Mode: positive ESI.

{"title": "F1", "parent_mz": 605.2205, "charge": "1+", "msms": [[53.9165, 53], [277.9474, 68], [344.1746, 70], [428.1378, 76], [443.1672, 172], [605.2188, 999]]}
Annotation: Tentative composition C28H38NaO13+. Confidence 0.84. tR 3.9 min.

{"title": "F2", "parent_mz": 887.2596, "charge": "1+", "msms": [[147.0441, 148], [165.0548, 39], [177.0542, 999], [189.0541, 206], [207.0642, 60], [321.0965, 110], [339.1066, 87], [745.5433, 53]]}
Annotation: Ion C42H47O21+, likely [M+H]+ of C42H46O21; structure open. This scan alone may not settle the call. Confidence 0.83. tR 5.0 min.

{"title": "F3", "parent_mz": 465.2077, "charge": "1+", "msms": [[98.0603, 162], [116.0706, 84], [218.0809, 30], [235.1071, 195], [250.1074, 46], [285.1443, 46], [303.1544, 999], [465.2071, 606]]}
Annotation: Tentatively COC1=C(NC(CCC(N)=O)COC2OC(CO)C(O)C(O)C2O)CC(O)(CO)CC1=O or a related isomer (C19H32N2O11, [M+H]+). Confidence 0.51. tR 1.9 min.
Chance of each structure for C19H32N2O11 [M+H]+: 0.38 COC1=C(NC(CCC(N)=O)COC2OC(CO)C(O)C(O)C2O)CC(O)(CO)CC1=O | 0.18 COC1=C(NC(CCC(N)=O)COC2C(CO)OC(O)C(O)C2O)CC(O)(CO)CC1=O | 0.03 COC1=C(NC(CO)CCC(N)=O)CC(CO)(OC2C(CO)OC(O)C(O)C2O)CC1=O | 0.41 something else

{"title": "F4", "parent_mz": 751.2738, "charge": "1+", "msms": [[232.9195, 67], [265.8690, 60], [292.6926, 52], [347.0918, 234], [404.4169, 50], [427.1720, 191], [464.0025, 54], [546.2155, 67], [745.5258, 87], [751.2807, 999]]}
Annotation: Tentative composition C34H48NaO17+. This scan alone may not settle the call. Confidence 0.70. tR 4.8 min.

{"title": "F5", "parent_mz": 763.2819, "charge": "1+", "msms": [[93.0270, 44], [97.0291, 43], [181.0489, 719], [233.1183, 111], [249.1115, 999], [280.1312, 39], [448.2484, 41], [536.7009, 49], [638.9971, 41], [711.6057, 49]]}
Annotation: Tentatively COc1cc(C(=O)OCC2Cc3cc(OC)c(O)c(OC)c3C(c3cc(OC)c(O)c(OC)c3)C2COC2OC(CO)C(O)C(O)C2O)cc(OC)c1O or a related isomer (C37H46O17, [M+H]+). Class: Lignan glycosides. Confidence 0.51. tR 4.9 min.
Chance of each structure for C37H46O17 [M+H]+: 0.13 COc1cc(C(=O)OCC2OC(OCC3C(CO)Cc4cc(OC)c(O)c(OC)c4C3c3cc(OC)c(O)c(OC)c3)C(O)C(O)C2O)cc(OC)c1O | 0.06 COc1cc(C(=O)OCC2Cc3cc(OC)c(O)c(OC)c3C(c3cc(OC)c(O)c(OC)c3)C2COC2OC(CO)C(O)C(O)C2O)cc(OC)c1O | 0.81 something else

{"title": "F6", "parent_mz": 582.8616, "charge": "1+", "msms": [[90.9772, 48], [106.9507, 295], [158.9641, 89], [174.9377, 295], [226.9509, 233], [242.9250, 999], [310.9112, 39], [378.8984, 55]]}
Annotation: Reads as inorganic or metal-containing ion. Confidence 0.80. tR 1.8 min.

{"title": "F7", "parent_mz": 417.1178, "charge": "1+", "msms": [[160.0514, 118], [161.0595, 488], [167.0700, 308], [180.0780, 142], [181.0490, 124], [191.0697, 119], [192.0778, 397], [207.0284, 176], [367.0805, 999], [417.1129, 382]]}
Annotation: Tentatively Cleomiscosin C, COc1cc(C2Oc3c(OC)cc4ccc(=O)oc4c3OC2CO)cc(OC)c1O or a related isomer (C21H20O9, [M+H]+). Confidence 0.52. tR 4.8 min.
Chance of each structure for C21H20O9 [M+H]+: 0.23 Cleomiscosin C, COc1cc(C2Oc3c(OC)cc4ccc(=O)oc4c3OC2CO)cc(OC)c1O | 0.10 Clemiscosin D, COc1cc(C2Oc3c(c(OC)cc4ccc(=O)oc34)OC2CO)cc(OC)c1O | 0.04 Aleuritin, COc1cc(C2Oc3c(OC)cc4oc(=O)ccc4c3OC2CO)cc(OC)c1O | 0.63 something else

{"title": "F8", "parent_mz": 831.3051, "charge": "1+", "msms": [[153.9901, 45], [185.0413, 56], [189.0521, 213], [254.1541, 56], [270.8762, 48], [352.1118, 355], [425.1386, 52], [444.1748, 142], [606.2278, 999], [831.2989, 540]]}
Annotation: Ion C39H52NaO18+, likely [M+Na]+ of C39H52O18; structure open. Class: Lignan glycosides. This scan alone may not settle the call. Confidence 0.86. tR 4.7 min.

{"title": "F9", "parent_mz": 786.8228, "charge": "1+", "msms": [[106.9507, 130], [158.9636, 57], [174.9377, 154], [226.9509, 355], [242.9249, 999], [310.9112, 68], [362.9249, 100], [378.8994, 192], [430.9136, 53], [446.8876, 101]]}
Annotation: Probably not a sample metabolite as such: salt cluster ion, C11H7O18F6Na9K+. Confidence 0.91. tR 1.8 min.

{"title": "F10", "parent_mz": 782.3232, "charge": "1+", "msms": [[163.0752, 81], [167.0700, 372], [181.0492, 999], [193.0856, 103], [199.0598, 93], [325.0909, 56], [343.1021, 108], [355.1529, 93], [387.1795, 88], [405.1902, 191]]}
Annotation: Tentative composition C37H52NO17+. This ion alone may not settle the call. Confidence 0.61. tR 4.8 min.

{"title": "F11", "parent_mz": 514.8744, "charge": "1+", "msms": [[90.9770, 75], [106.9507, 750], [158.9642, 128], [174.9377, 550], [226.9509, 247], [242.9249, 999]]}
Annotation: Reads as inorganic or metal-containing ion. Confidence 0.80. tR 1.8 min.

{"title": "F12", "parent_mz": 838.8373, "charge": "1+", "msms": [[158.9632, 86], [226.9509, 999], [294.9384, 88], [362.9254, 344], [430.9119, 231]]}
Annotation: Probably not a sample metabolite as such: salt cluster ion, C12H8O20F6Na11+. Confidence 0.89. tR 1.8 min.

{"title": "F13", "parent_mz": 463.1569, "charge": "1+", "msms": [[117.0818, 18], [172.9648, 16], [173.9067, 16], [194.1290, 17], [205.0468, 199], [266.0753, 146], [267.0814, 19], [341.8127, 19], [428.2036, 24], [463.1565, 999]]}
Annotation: Tentatively COc1cc(C(O)C(CO)Oc2c(OC)cc(C(O)C(O)CO)cc2OC)ccc1O (C21H28O10, [M+Na]+). Confidence 0.58. tR 3.6 min.
Chance of each structure for C21H28O10 [M+Na]+: 0.58 COc1cc(C(O)C(CO)Oc2c(OC)cc(C(O)C(O)CO)cc2OC)ccc1O | 0.42 something else

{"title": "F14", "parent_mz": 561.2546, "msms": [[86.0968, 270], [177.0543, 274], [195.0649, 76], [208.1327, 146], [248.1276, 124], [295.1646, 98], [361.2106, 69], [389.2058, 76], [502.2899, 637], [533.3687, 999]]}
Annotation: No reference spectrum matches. No confident formula. Fragments with one fitting formula: 86.0968 C5H12N+. Often a marker: 86.0968 (leucine or isoleucine immonium); isomers are possible. tR 4.9 min.

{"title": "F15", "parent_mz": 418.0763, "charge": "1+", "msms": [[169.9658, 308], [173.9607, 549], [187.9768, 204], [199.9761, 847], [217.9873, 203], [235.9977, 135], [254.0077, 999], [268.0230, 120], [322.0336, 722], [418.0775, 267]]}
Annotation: Probably not a sample metabolite as such: iron adduct ion, FeC12H26O12+. Confidence 0.80. tR 1.9 min.

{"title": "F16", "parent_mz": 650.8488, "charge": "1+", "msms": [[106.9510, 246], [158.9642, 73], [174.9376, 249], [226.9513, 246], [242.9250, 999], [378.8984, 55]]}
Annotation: Reads as inorganic or metal-containing ion. Confidence 0.80. tR 1.8 min.

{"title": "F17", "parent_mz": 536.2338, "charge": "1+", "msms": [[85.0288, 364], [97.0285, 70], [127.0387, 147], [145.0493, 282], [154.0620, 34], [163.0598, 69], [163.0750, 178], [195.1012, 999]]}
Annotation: Tentatively C=CCc1cc(OC)c(OC2OC(COC3OC(CO)C(O)C(O)C3O)C(O)C(O)C2O)c(OC)c1 or a related isomer (C23H34O13, [M+NH4]+). Confidence 0.52. tR 4.6 min.
Chance of each structure for C23H34O13 [M+NH4]+: 0.23 C=CCc1cc(OC)c(OC2OC(COC3OC(CO)C(O)C(O)C3O)C(O)C(O)C2O)c(OC)c1 | 0.77 something else

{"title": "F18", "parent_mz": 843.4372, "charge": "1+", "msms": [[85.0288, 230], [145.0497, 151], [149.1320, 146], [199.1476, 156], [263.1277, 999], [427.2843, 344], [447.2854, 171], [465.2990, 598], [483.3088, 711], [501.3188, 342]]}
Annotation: Ion C42H67O17+, likely [M+H]+ of C42H66O17; structure open. Confidence 0.84. tR 4.9 min.

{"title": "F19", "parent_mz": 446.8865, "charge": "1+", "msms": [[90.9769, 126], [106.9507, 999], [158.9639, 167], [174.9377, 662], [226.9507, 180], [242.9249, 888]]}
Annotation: Reads as inorganic or metal-containing ion. Confidence 0.80. tR 1.8 min.

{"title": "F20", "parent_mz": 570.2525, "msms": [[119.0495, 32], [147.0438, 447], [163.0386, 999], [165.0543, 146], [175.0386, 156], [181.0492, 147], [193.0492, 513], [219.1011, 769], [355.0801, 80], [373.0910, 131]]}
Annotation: Ion C27H40NO12+, likely [M+NH4]+ of C27H36O12; structure open. Confidence 0.87. tR 4.2 min.

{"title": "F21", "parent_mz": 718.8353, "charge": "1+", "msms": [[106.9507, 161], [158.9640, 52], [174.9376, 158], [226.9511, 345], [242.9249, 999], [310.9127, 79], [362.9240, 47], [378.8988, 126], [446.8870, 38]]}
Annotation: Probably not a sample metabolite as such: salt cluster ion, C10H10O20Na10K+. Confidence 0.83. tR 1.8 min.

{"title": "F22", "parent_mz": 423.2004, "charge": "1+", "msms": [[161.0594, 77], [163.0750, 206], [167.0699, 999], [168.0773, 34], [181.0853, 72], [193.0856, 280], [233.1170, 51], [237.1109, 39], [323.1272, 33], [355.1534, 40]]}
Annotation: Tentatively 5,5'-Dimethoxysecoisolariciresinol, COc1cc(CC(CO)C(CO)Cc2cc(OC)c(O)c(OC)c2)cc(OC)c1O (C22H30O8, [M+H]+). Class: Dibenzylbutane lignans. Confidence 0.56. tR 4.9 min.
Chance of each structure for C22H30O8 [M+H]+: 0.56 5,5'-Dimethoxysecoisolariciresinol, COc1cc(CC(CO)C(CO)Cc2cc(OC)c(O)c(OC)c2)cc(OC)c1O | 0.04 COc1cc(CC(O)C(O)CC(O)CCc2cc(OC)c(O)c(OC)c2)ccc1O | 0.40 something else

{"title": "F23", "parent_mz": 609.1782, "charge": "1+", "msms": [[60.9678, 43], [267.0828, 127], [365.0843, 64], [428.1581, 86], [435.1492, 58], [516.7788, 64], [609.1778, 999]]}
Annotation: Tentative composition C26H34NaO15+. Confidence 0.62. tR 3.8 min.
Chance of each structure for C26H34O15 [M+Na]+: 0.21 COc1cc(C(=O)OCC2OC(OC(CO)C(O)c3cc(OC)c(O)c(OC)c3)C(O)C(O)C2O)cc(OC)c1O | 0.79 something else

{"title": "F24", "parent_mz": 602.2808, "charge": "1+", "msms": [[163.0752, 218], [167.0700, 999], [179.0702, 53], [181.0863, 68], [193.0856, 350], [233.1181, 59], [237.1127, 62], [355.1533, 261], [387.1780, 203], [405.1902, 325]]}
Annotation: Tentatively COc1cc(CC(CO)C(COC2OC(CO)C(O)C(O)C2O)Cc2cc(OC)c(O)c(OC)c2)cc(OC)c1O or a related isomer (C28H40O13, [M+NH4]+). Class: Lignan glycosides. Confidence 0.51. tR 4.3 min.
Chance of each structure for C28H40O13 [M+NH4]+: 0.23 COc1cc(CC(CO)C(COC2OC(CO)C(O)C(O)C2O)Cc2cc(OC)c(O)c(OC)c2)cc(OC)c1O | 0.04 COCC(Cc1cc(OC)c(O)c(OC)c1)C(COC1OC(CO)C(O)C(O)C1O)Cc1cc(O)c(O)c(OC)c1 | 0.03 COc1cc(CC(CO)C(CO)Cc2cc(OC)c(OC3OC(CO)C(O)C(O)C3O)c(OC)c2)cc(OC)c1O | 0.70 something else

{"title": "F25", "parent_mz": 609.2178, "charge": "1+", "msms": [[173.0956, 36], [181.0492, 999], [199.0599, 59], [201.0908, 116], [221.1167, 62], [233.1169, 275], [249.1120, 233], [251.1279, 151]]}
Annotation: Tentative composition C29H37O14+. This ion alone may not settle the call. Confidence 0.78. tR 5.0 min.

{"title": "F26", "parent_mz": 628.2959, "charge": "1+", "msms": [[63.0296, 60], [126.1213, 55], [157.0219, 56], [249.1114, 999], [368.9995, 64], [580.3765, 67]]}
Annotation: Tentative composition C30H46NO13+. This scan alone may not settle the call. Confidence 0.79. tR 4.2 min.

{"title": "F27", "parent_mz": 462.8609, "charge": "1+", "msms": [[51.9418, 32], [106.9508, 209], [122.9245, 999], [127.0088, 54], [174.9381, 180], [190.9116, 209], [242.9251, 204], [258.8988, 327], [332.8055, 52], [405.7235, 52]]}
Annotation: Reads as inorganic or metal-containing ion. Confidence 0.80. tR 1.8 min.

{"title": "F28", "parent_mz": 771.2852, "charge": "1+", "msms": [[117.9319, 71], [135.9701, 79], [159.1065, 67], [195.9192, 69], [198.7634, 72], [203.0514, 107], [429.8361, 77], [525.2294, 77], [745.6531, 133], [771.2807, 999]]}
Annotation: Ion formula C37H48NaO16+; adduct and structure open. This scan alone may not settle the call. tR 4.9 min.

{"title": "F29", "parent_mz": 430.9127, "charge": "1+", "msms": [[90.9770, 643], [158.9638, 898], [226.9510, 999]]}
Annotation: Reads as inorganic or metal-containing ion. Confidence 0.80. tR 1.8 min.

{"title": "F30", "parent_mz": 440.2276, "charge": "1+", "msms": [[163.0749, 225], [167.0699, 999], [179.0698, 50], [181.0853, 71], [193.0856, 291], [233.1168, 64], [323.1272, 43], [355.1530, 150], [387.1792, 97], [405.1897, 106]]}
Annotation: Tentatively 5,5'-Dimethoxysecoisolariciresinol, COc1cc(CC(CO)C(CO)Cc2cc(OC)c(O)c(OC)c2)cc(OC)c1O (C22H30O8, [M+NH4]+). Confidence 0.54. tR 4.9 min.
Chance of each structure for C22H30O8 [M+NH4]+: 0.54 5,5'-Dimethoxysecoisolariciresinol, COc1cc(CC(CO)C(CO)Cc2cc(OC)c(O)c(OC)c2)cc(OC)c1O | 0.46 something else

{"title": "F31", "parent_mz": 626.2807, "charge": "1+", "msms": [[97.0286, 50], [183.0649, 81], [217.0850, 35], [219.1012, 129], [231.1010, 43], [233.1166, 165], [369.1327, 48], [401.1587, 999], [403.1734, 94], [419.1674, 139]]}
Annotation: Tentative composition C30H44NO13+. This scan alone may not settle the call. Confidence 0.79. tR 4.7 min.

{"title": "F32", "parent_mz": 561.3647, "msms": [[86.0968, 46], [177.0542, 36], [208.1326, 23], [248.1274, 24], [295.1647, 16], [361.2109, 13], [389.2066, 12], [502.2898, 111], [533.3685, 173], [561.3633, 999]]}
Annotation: Tentative composition C30H49N4O6+. Confidence 0.73. tR 4.9 min.

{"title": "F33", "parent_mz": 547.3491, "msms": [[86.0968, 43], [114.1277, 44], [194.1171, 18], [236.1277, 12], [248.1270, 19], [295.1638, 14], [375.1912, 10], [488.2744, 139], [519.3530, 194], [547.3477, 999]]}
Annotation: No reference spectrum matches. Ranked ion formulas (unconfirmed): C29H47N4O6+ (100% of fragment height); C27H52N2O7P+ (100% of fragment height). Precursor loses CO to 519.3530, C3H9N to 488.2744. Fragments with one fitting formula: 114.1277 C7H16N+, 86.0968 C5H12N+. Often a marker: 86.0968 (leucine or isoleucine immonium); isomers are possible. tR 4.7 min.

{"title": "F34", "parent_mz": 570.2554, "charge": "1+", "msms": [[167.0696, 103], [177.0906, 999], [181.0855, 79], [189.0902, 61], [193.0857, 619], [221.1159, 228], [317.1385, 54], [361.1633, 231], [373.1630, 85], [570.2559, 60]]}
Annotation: Tentatively COc1cc(C2Oc3c(OC)cc(CCCO)cc3C2COC2OC(CO)C(O)C(O)C2O)cc(OC)c1O or a related isomer (C27H36O12, [M+NH4]+). Confidence 0.52. tR 4.7 min.
Chance of each structure for C27H36O12 [M+NH4]+: 0.25 COc1cc(C2Oc3c(OC)cc(CCCO)cc3C2COC2OC(CO)C(O)C(O)C2O)cc(OC)c1O | 0.75 something else

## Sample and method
Source: Gardenia jasminoides
MS platform: Orbitrap Fusion
Sample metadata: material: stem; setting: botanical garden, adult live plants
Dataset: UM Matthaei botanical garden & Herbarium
Tags: Plant peptides
Repository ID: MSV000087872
